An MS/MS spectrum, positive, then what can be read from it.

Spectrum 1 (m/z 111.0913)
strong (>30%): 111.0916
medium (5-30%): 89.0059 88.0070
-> Tentative composition C6H11N2+. A better scan would help confirm this. Elutes at 14.2 min.

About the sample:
Sample origin: Mus musculus
Acquired on: maXis
Data set: CalTech murine model autism study
Repository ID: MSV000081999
